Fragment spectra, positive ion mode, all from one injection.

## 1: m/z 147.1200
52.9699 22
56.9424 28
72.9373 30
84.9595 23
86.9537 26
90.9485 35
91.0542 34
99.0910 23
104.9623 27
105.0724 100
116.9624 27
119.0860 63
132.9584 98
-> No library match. No formula scored well. Losses from the precursor: C3H6 to 105.0724. The spectrum may be mixed. It comes off at 12.0 min. Energy setting: 32.

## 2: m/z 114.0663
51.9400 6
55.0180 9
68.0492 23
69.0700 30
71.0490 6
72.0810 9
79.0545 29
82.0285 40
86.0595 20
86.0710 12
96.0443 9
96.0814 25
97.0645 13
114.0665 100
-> Ion formula C4H8N3O+; adduct and structure open. The spectrum may be mixed. It comes off at 12.0 min. Energy setting: 32.

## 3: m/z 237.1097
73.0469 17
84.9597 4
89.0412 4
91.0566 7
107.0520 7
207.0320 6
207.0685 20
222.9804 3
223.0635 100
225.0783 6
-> Reads as siloxane background ion. Estimated probability 0.95. The spectrum may be mixed. It comes off at 12.0 min. Energy setting: 32.

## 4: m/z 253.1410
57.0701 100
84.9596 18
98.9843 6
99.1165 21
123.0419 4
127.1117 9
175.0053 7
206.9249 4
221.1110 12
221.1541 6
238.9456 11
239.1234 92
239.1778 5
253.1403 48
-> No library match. No formula scored well. Small ions: 127.1117 C8H15O+, 99.1165 C7H15+, 57.0701 C4H9+. The spectrum may be mixed. It comes off at 12.0 min. Energy setting: 32.

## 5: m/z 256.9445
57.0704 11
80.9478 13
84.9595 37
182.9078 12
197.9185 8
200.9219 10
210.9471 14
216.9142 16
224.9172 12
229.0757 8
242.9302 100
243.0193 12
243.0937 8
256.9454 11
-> Reads as inorganic or metal-containing ion. Estimated probability 0.80. The spectrum may be mixed. It comes off at 12.0 min. Energy setting: 32.

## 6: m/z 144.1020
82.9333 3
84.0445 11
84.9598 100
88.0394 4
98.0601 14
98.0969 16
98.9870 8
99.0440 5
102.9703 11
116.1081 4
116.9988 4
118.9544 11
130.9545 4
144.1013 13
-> Ion formula C7H14NO2+; adduct and structure open. Much of the strong signal is not assigned to this ion. The spectrum may be mixed. It comes off at 12.0 min. Energy setting: 32.

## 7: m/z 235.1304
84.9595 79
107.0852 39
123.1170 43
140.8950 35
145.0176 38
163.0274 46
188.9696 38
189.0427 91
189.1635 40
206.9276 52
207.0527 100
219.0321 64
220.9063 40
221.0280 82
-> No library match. No formula scored well. Small ions: 123.1170 C9H15+, 107.0852 C8H11+. The spectrum may be mixed. It comes off at 12.0 min. Energy setting: 32.

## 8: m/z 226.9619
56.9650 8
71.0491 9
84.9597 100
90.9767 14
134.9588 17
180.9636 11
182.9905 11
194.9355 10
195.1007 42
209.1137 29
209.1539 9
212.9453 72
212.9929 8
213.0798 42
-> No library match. No formula scored well. The spectrum may be mixed. It comes off at 12.0 min. Energy setting: 32.

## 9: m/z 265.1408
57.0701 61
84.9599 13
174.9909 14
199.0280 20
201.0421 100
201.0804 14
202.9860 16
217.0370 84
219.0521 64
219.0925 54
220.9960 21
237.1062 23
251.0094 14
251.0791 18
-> Tentative composition C13H22NaO4+. Another ion of the same compound would help confirm this. Much of the strong signal is not assigned to this ion. The spectrum may be mixed. It comes off at 12.0 min. Energy setting: 32.

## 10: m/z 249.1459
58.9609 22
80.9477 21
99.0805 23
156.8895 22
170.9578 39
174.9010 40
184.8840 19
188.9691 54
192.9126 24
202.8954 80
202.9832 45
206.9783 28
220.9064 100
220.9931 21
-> Reads as inorganic or metal-containing ion. Estimated probability 0.80. The spectrum may be mixed. It comes off at 12.0 min. Energy setting: 32.

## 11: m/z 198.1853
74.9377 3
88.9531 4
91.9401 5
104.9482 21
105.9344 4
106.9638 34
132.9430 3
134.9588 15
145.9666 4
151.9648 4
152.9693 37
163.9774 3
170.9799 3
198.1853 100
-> Reads as inorganic or metal-containing ion. Estimated probability 0.80. It comes off at 12.0 min. Energy setting: 32.

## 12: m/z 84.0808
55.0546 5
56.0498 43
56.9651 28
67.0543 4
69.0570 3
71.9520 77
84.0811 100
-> Ion formula C5H10N+; adduct and structure open. The spectrum may be mixed. It comes off at 12.0 min. Energy setting: 32.

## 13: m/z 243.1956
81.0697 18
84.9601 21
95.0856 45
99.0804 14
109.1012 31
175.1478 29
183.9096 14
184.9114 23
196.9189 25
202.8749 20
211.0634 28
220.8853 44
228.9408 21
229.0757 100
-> Ion formula C14H27O3+; adduct and structure open. A better scan would help confirm this. Much of the strong signal is not assigned to this ion. The spectrum may be mixed. It comes off at 12.0 min. Energy setting: 32.

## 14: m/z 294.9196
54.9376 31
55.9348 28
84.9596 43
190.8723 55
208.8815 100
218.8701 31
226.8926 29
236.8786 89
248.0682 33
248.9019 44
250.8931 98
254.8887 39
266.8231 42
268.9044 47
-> Reads as inorganic or metal-containing ion. Estimated probability 0.80. The spectrum may be mixed. It comes off at 12.0 min. Energy setting: 32.

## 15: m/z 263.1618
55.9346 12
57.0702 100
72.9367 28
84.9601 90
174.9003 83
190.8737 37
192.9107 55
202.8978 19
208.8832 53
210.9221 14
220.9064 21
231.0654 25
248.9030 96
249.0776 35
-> Reads as inorganic or metal-containing ion. Estimated probability 0.80. The spectrum may be mixed. It comes off at 12.1 min. Energy setting: 32.

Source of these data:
Organism: Homo sapiens
Mass spectrometer: Thermo Q Exactive HF-X Orbitrap
Preparation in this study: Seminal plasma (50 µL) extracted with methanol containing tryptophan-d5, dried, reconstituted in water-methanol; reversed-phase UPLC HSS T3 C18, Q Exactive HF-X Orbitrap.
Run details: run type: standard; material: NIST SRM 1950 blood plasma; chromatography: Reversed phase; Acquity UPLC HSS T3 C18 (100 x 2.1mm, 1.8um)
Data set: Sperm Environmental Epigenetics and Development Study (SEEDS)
